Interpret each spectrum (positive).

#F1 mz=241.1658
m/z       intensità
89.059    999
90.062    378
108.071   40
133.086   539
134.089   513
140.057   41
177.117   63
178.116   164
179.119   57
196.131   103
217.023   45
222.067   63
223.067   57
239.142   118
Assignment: Best ion formula, uncertain: C11H21N4O2+. This ion alone may not settle the call. RT = 108 s

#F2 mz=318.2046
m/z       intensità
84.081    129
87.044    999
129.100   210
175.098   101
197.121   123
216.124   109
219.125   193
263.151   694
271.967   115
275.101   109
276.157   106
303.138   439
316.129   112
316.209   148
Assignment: Neutral losses: C3H6 to 276.157. By mass alone: 87.044 C4H7O2+, 84.081 C5H10N+. No confident formula. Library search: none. RT = 121 s

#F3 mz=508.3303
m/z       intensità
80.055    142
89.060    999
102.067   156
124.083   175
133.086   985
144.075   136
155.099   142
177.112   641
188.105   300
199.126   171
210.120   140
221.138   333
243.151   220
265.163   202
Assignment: Best ion formula, uncertain: C28H46NO7+. This scan alone may not settle the call. RT = 225 s.
Fragment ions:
  m/z 265.163 C12H25O6+

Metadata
Sample origin: Homo sapiens
MS platform: maXis
Study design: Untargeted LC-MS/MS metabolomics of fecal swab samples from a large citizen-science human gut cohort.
Material: feces
Extract: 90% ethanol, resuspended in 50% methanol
Clinical group: healthy
Study: AmericanGut3K dataset
Tags: Fecal
Repository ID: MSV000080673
